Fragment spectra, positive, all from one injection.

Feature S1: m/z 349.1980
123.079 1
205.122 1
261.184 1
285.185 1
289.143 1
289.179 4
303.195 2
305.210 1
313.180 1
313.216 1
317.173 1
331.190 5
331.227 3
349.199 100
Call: Tentative composition C18H30NaO5+. A better scan would help confirm this. Retention 471 s.

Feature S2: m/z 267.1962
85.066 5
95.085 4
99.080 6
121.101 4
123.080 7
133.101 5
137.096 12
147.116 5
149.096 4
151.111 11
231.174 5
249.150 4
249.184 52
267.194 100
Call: Losses from the precursor: 2 H2O to 231.174. By mass alone: 151.111 C10H15O+, 149.096 C10H13O+, 147.116 C11H15+, 137.096 C9H13O+, 133.101 C10H13+, 123.080 C8H11O+, 121.101 C9H13+, 99.080 C6H11O+, 95.085 C7H11+. No formula scored well. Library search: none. Retention 488 s.

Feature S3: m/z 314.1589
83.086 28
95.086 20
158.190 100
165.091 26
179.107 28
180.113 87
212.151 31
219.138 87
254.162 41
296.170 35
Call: Ranked ion formulas (unconfirmed): C15H24NO6+ 0.62. Under C15H24NO6+: main product ions: 219.138 C14H19O2+, 179.107 C11H15O2+, 165.091 C10H13O2+, 95.086 C7H11+, 83.086 C6H11+. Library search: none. Retention 488 s.

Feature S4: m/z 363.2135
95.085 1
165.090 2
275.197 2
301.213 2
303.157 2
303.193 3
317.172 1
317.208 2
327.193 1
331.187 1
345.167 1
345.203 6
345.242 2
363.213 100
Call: Tentative composition C19H32NaO5+. Retention 489 s.
Peak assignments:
- m/z 95.085 C7H11+
- m/z 165.090 C10H13O2+
- m/z 275.197 C16H28NaO2+ (C3H4O3 lost)
- m/z 301.213 C18H30NaO2+ (CH2O3 lost)
- m/z 317.172 C17H26NaO4+ (C2H6O lost)
- m/z 317.208 C18H30NaO3+ (CH2O2 lost)
- m/z 331.187 C18H28NaO4+ (CH4O lost)
- m/z 345.203 C19H30NaO4+ (H2O lost)
- m/z 363.213 precursor

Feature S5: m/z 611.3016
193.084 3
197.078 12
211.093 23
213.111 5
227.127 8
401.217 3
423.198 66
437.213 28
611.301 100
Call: Tentative composition C29H48NaO12+. Retention 495 s.
Peak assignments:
- m/z 193.084 C9H14NaO3+
- m/z 197.078 C8H14NaO4+
- m/z 211.093 C9H16NaO4+
- m/z 213.111 C11H17O4+
- m/z 227.127 C12H19O4+
- m/z 401.217 C20H33O8+
- m/z 423.198 C20H32NaO8+
- m/z 437.213 C21H34NaO8+
- m/z 611.301 precursor

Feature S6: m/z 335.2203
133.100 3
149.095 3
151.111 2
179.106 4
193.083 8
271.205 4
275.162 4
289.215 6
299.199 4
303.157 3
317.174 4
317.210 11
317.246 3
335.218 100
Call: Losses from the precursor: H2O to 317.210, 2 H2O to 299.199, CH2O2 to 289.215, CH2O2 + H2O to 271.205. By mass alone: 151.111 C10H15O+. No formula scored well. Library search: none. Retention 496 s.

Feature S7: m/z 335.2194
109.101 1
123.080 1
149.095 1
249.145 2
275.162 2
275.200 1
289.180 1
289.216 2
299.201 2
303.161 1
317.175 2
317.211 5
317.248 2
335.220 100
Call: Tentative composition C20H31O4+. A better scan would help confirm this. Retention 504 s.
Peak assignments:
- m/z 109.101 C8H13+
- m/z 123.080 C8H11O+
- m/z 149.095 C10H13O+
- m/z 275.200 C18H27O2+ (C2H4O2 lost)
- m/z 289.216 C19H29O2+ (CH2O2 lost)
- m/z 335.220 precursor

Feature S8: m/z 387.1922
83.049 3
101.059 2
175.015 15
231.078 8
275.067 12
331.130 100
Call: Tentative composition C21H32KO4+. This ion alone may not settle the call. Retention 507 s.
Peak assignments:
- m/z 175.015 C8H8KO2+
- m/z 231.078 C12H16KO2+
- m/z 275.067 C13H16KO4+
- m/z 331.130 C17H24KO4+ (C4H8 lost)

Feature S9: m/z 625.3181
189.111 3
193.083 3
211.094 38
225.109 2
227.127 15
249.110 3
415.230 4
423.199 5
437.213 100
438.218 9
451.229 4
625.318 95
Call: Tentative composition C30H50NaO12+. Retention 509 s.
Peak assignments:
- m/z 211.094 C9H16NaO4+
- m/z 227.127 C12H19O4+
- m/z 415.230 C19H36NaO8+
- m/z 423.199 C22H31O8+
- m/z 437.213 C21H34NaO8+
- m/z 625.318 precursor

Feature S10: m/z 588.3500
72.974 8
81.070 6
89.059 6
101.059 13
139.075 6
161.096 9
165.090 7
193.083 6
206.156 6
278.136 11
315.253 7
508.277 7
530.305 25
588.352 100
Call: By mass alone: 101.059 C5H9O2+, 89.059 C4H9O2+, 81.070 C6H9+. Possible markers: 89.059 (polyethylene glycol unit). No formula scored well. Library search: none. Retention 517 s.

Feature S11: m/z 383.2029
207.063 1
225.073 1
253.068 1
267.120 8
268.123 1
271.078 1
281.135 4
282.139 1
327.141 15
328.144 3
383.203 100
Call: [M+Na]+ of C18H32O7, probably Tributyl citrate, CCCCOC(=O)CC(O)(CC(=O)OCCCC)C(=O)OCCCC. Class: Carboxylic acids and derivatives. Retention 581 s.
Possible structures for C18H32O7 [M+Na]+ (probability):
- Tributyl citrate, CCCCOC(=O)CC(O)(CC(=O)OCCCC)C(=O)OCCCC, p=87%
- tris(2-methylpropyl) 2-hydroxypropane-1,2,3-tricarboxylate, CC(C)COC(=O)CC(O)(CC(=O)OCC(C)C)C(=O)OCC(C)C, p=6%
- not listed, p=7%
Peak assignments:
- m/z 207.063 C9H12NaO4+
- m/z 253.068 C10H14NaO6+
- m/z 267.120 C12H20NaO5+
- m/z 281.135 C13H22NaO5+
- m/z 327.141 C14H24NaO7+ (C4H8 lost)
- m/z 383.203 precursor

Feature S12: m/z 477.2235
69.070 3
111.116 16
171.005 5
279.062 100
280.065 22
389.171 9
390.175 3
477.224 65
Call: [M+Na]+ of C27H34O6; a weak lead is CC(C)C(=O)OCC(C)(C)C(OC(=O)c1ccccc1C(=O)OCc1ccccc1)C(C)C or something close to it. Retention 623 s.
Possible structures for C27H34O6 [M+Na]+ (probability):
- CC(C)C(=O)OCC(C)(C)C(OC(=O)c1ccccc1C(=O)OCc1ccccc1)C(C)C, p=56%
- CCCC(=O)OCC(C)(C)C(OC(=O)c1ccccc1C(=O)OCc1ccccc1)C(C)C, p=8%
- CC(C)C(=O)OC(C(C)C)C(C)(C)COC(=O)c1ccccc1C(=O)OCc1ccccc1 (in silico), p=3%
- not listed, p=33%
Peak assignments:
- m/z 111.116 C8H15+
- m/z 279.062 C15H12NaO4+
- m/z 389.171 C23H26NaO4+ (C4H8O2 lost)
- m/z 477.224 precursor

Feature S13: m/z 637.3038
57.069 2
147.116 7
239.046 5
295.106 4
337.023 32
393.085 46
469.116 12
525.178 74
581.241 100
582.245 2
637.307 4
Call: Tentative composition C33H51O8P2+. Retention 629 s.
Possible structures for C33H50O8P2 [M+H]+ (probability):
- CC(C)(C)c1ccc(OP2(=O)OCC3(CO2)COP(=O)(Oc2ccc(C(C)(C)C)cc2C(C)(C)C)OC3)c(C(C)(C)C)c1, p=47%
- not listed, p=53%
Peak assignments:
- m/z 147.116 C11H15+
- m/z 239.046 C11H12O4P+
- m/z 337.023 C11H15O8P2+
- m/z 393.085 C15H23O8P2+
- m/z 469.116 C21H27O8P2+
- m/z 525.178 C25H35O8P2+
- m/z 581.241 C29H43O8P2+ (C4H8 lost)
- m/z 637.307 precursor

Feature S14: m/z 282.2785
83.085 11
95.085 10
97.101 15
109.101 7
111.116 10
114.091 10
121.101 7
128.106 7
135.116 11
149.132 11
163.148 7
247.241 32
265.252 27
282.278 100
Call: A weak lead: FA 18:1 amide, C18H35NO, [M+H]+. Retention 635 s.
Peak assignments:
- m/z 83.085 C6H11+
- m/z 95.085 C7H11+
- m/z 97.101 C7H13+
- m/z 109.101 C8H13+
- m/z 111.116 C8H15+
- m/z 114.091 C6H12NO+
- m/z 121.101 C9H13+
- m/z 128.106 C7H14NO+
- m/z 135.116 C10H15+
- m/z 149.132 C11H17+
- m/z 247.241 C18H31+ (H2O + NH3 lost)
- m/z 265.252 C18H33O+ (NH3 lost)
- m/z 282.278 precursor

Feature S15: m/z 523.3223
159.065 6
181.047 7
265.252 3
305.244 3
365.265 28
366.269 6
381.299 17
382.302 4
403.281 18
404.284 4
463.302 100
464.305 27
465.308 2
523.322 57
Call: [M+Na]+ of C27H48O8; a weak lead is 2,3-diacetyloxypropyl 12-acetyloxyoctadecanoate, CCCCCCC(CCCCCCCCCCC(=O)OCC(COC(C)=O)OC(C)=O)OC(C)=O or something close to it. Retention 650 s.
Possible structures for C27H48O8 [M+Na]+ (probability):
- 2,3-diacetyloxypropyl 12-acetyloxyoctadecanoate, CCCCCCC(CCCCCCCCCCC(=O)OCC(COC(C)=O)OC(C)=O)OC(C)=O, p=37%
- 1,3-diacetyloxypropan-2-yl 12-acetyloxyoctadecanoate, CCCCCCC(CCCCCCCCCCC(=O)OC(COC(C)=O)COC(C)=O)OC(C)=O, p=7%
- CCCCCCCC(CCCCCCCCCC(=O)OCC(COC(C)=O)OC(C)=O)OC(C)=O, p=6%
- 2,3-diacetyloxypropyl 3-acetyloxyoctadecanoate, CCCCCCCCCCCCCCCC(CC(=O)OCC(COC(C)=O)OC(C)=O)OC(C)=O, p=3%
- not listed, p=47%
Peak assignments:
- m/z 159.065 C7H11O4+
- m/z 181.047 C7H10NaO4+
- m/z 365.265 C20H38NaO4+
- m/z 381.299 C23H41O4+
- m/z 403.281 C23H40NaO4+
- m/z 463.302 C25H44NaO6+ (C2H4O2 lost)
- m/z 523.322 precursor

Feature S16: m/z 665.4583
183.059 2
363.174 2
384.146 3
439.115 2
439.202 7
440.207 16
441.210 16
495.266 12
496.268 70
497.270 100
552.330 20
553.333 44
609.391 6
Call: Tentative composition C42H64O4P+. The selected precursor is its M+2 isotope peak. Retention 661 s.

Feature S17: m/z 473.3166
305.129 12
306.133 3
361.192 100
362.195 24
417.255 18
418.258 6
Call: C29H46O3P+; most likely C29H45O3P as [M+H]+. No structure assigned. Class: Benzene and substituted derivatives. Retention 674 s.
Possible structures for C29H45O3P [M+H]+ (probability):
- bis(2,4-ditert-butylphenyl) methyl phosphite, COP(Oc1ccc(C(C)(C)C)cc1C(C)(C)C)Oc1ccc(C(C)(C)C)cc1C(C)(C)C, p=30%
- CC(C)(C)c1ccc(OP(C)(=O)Oc2ccc(C(C)(C)C)cc2C(C)(C)C)c(C(C)(C)C)c1, p=16%
- not listed, p=54%
Peak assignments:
- m/z 305.129 C17H22O3P+
- m/z 361.192 C21H30O3P+
- m/z 417.255 C25H38O3P+ (C4H8 lost)

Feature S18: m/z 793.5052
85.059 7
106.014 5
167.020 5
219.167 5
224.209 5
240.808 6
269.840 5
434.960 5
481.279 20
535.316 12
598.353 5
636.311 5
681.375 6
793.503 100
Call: Tentative composition C42H74NaO12+. A better scan would help confirm this. Retention 687 s.

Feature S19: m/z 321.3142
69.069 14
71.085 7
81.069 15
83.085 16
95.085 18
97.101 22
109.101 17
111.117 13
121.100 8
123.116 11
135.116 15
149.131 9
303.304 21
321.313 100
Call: Ion formula C22H41O+; adduct and structure open. A better scan would help confirm this. Retention 691 s.
Peak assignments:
- m/z 69.069 C5H9+
- m/z 71.085 C5H11+
- m/z 81.069 C6H9+
- m/z 83.085 C6H11+
- m/z 95.085 C7H11+
- m/z 97.101 C7H13+
- m/z 109.101 C8H13+
- m/z 111.117 C8H15+
- m/z 121.100 C9H13+
- m/z 123.116 C9H15+
- m/z 135.116 C10H15+
- m/z 149.131 C11H17+
- m/z 303.304 C22H39+ (H2O lost)
- m/z 321.313 precursor

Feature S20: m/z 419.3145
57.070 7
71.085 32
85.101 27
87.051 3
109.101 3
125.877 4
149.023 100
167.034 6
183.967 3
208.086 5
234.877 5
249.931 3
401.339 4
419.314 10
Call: Ranked ion formulas (unconfirmed): C26H43O4+ 0.85. The first would be C26H42O4 as [M+H]+. Under C26H43O4+: fragment formulas: 167.034 C8H7O4+, 149.023 C8H5O3+, 85.101 C6H13+, 71.085 C5H11+, 57.070 C4H9+. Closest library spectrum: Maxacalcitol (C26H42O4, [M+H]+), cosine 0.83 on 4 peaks; too weak to name it. Retention 693 s.

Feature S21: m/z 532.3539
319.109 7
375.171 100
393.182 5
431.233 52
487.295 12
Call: Losses from the precursor: C2H7N to 487.295. Ranked ion formulas (unconfirmed): C31H51NO4P+ 0.26. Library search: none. Retention 727 s.

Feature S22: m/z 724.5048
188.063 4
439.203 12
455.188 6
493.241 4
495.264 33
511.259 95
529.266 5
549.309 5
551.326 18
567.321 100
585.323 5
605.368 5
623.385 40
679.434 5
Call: Ranked ion formulas (unconfirmed): C44H71NO5P+ 0.09. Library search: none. Retention 729 s.

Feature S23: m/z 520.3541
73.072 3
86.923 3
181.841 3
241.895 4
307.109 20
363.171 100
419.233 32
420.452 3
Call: [M+NH4]+ of C30H47O4P; best candidate, uncertain: bis(2,4-ditert-butylphenyl) ethyl phosphate, CCOP(=O)(Oc1ccc(C(C)(C)C)cc1C(C)(C)C)Oc1ccc(C(C)(C)C)cc1C(C)(C)C. Retention 740 s.
Possible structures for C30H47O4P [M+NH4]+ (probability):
- bis(2,4-ditert-butylphenyl) ethyl phosphate, CCOP(=O)(Oc1ccc(C(C)(C)C)cc1C(C)(C)C)Oc1ccc(C(C)(C)C)cc1C(C)(C)C, p=62%
- not listed, p=38%
Peak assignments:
- m/z 307.109 C16H20O4P+
- m/z 363.171 C20H28O4P+
- m/z 419.233 C24H36O4P+

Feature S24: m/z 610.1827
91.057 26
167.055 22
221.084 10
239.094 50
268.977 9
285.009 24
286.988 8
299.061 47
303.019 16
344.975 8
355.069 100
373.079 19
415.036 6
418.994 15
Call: Likely siloxane background ion. Retention 820 s.

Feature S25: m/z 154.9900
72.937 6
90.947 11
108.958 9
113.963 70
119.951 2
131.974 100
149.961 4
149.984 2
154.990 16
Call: Likely inorganic or metal-containing ion. Retention 837 s.

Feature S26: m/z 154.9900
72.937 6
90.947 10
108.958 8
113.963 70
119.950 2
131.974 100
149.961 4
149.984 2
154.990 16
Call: Likely inorganic or metal-containing ion. Retention 838 s.

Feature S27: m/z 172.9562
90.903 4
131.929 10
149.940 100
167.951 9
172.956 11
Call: Likely inorganic or metal-containing ion. Retention 840 s.

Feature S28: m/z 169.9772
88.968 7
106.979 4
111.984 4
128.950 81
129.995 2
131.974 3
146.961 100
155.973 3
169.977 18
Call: Likely inorganic or metal-containing ion. Retention 840 s.

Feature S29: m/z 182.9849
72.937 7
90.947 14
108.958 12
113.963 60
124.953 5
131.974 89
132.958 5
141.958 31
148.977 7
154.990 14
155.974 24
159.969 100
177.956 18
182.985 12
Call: Likely inorganic or metal-containing ion. Retention 841 s.

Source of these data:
Source given for the study: environmental samples
Mass spectrometer: LTQ Orbitrap Elite
Sample metadata: material: sea spray aerosol on filter
Study: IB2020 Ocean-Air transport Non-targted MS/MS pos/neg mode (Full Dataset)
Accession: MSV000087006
